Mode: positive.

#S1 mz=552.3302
133.1063	16
175.1619	20
184.0721	100
197.1312	14 "C8H22O3P+"
223.1541	14 "C10H23O5+"
271.1222	17
289.1344	14
351.2533	15 "C21H35O4+"
419.0155	15
534.3248	19
What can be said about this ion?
Ion formula probably C26H51NO9P+. This scan alone may not settle the call. RT = 5.0 min

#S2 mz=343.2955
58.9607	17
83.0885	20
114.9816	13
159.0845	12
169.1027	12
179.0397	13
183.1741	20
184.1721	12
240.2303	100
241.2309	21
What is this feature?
Ion formula probably C19H39N2O3+. RT = 5.5 min

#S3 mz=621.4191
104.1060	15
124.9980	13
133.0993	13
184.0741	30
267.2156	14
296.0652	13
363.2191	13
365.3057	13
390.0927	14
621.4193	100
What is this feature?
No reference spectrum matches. No confident formula. Small ions: 104.1060 C5H14NO+. RT = 5.6 min

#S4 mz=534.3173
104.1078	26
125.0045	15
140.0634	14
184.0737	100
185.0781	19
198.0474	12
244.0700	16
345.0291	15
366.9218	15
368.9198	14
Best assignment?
Ion formula probably C26H49NO8P+. RT = 5.8 min

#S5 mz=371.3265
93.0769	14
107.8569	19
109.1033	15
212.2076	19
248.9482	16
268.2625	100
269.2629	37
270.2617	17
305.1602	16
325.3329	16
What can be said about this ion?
Ion formula probably C21H43N2O3+. Much of the strong signal is not assigned to this ion. RT = 6.1 min

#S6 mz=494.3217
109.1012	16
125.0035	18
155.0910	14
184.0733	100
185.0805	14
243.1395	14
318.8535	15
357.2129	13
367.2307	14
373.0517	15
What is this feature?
Ion formula probably C24H49NO7P+. RT = 6.3 min

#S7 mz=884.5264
109.0620	3
184.0738	100
185.0768	7
186.0811	4
339.2930	4
341.3031	5 "C21H41O3+"
850.5306	5
866.5164	4
882.5135	6
884.5270	18 "C46H79NO13P+ precursor"
What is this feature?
Ion formula probably C46H79NO13P+. RT = 7.7 min

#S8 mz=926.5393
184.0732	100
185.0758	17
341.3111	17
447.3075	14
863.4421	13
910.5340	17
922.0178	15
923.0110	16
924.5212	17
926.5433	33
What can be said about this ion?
Ion formula probably C48H81NO14P+. RT = 7.8 min

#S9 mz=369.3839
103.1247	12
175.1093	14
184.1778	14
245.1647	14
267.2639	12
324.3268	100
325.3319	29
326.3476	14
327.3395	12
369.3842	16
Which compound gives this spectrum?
Ion formula probably C23H49N2O+. RT = 8.4 min

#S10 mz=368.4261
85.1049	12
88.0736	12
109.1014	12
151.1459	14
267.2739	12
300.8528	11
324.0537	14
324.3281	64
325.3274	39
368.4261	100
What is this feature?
Ion formula probably C25H54N+. This scan alone may not settle the call. Much of the strong signal is not assigned to this ion. RT = 8.9 min

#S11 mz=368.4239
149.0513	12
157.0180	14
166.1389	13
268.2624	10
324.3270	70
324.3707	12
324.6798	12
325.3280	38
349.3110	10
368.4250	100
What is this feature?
Ion formula probably C25H54N+. This scan alone may not settle the call. Much of the strong signal is not assigned to this ion. RT = 8.9 min

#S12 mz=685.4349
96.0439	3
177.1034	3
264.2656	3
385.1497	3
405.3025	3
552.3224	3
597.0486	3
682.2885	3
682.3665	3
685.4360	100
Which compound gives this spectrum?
The ion is C42H63NaO4P+. This ion alone may not settle the call. RT = 9.6 min

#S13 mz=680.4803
101.0579	16
495.2690	42 "C30H40O4P+"
496.2711	29 "C30H41O4P+•"
551.3272	100 "C34H48O4P+"
552.3288	26
607.3934	65 "C38H56O4P+ (C4H11N lost)"
608.3916	52
663.4561	60 "C42H64O4P+ (NH3 lost)"
664.4559	41
678.4102	17
Identity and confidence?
Tentatively Tris(2,4-di-tert-butylphenyl)phosphate, CC(C)(C)c1ccc(OP(=O)(Oc2ccc(C(C)(C)C)cc2C(C)(C)C)Oc2ccc(C(C)(C)C)cc2C(C)(C)C)c(C(C)(C)C)c1 or a related isomer (C42H63O4P, [M+NH4]+). Likely class: Organic phosphoric acids and derivatives. RT = 9.7 min.
Structure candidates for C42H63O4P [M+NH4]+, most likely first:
  0.43 Tris(2,4-di-tert-butylphenyl)phosphate, CC(C)(C)c1ccc(OP(=O)(Oc2ccc(C(C)(C)C)cc2C(C)(C)C)Oc2ccc(C(C)(C)C)cc2C(C)(C)C)c(C(C)(C)C)c1
  0.57 other

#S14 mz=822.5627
129.0712	7
157.1228	7 "C9H17O2+"
184.0323	7
184.0731	100
185.0787	10
463.7241	8
699.4896	8
800.5708	9
804.5445	13
820.5466	13
Which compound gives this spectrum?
Likely the lipid PC 38:6;O (C46H80NO9P, [M+H]+). RT = 10.0 min

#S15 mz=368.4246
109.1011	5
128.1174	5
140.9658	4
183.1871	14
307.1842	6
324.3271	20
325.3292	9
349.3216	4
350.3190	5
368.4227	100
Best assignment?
Ion formula probably C25H54N+. This scan alone may not settle the call. RT = 10.1 min

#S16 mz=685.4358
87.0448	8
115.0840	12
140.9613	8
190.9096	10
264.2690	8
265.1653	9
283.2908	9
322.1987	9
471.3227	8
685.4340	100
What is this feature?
Ion formula probably C42H63NaO4P+. This ion alone may not settle the call. RT = 10.2 min

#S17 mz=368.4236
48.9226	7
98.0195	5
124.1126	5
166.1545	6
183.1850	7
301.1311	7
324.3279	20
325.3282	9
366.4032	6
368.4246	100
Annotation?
Ion formula probably C25H54N+. This scan alone may not settle the call. RT = 10.6 min

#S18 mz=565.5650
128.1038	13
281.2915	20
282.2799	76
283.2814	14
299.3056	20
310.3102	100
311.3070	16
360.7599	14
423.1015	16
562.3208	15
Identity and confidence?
Ion formula probably C36H73N2O2+. Much of the strong signal is not assigned to this ion. RT = 10.6 min

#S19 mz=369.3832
83.0596	12 "C4H7N2+"
109.1032	10
237.1082	11
241.0269	16
323.1091	10
324.3272	100 "C21H42NO+ (C2H7N lost)"
324.6760	13
325.3229	44 "C20H41N2O+ (C3H8 lost)"
367.3752	11
369.3778	14
Best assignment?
Ion formula probably C23H49N2O+. RT = 13.3 min.
Structure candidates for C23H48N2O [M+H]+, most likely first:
  0.31 Stearamidopropyl dimethylamine, CCCCCCCCCCCCCCCCCC(=O)NCCCN(C)C
  0.23 N-[3-(dimethylamino)propyl]-16-methylheptadecanamide, CC(C)CCCCCCCCCCCCCCC(=O)NCCCN(C)C
  0.08 N-[1-(dimethylamino)propan-2-yl]octadecanamide, CCCCCCCCCCCCCCCCCC(=O)NC(C)CN(C)C
  0.38 other

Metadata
Species: Mus musculus
Mass spectrometer: maXis
Health: healthy
Method: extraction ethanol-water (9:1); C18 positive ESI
Extract: ethanol-water (9:1)
Sex: female
Genotype: specific pathogen free
Study: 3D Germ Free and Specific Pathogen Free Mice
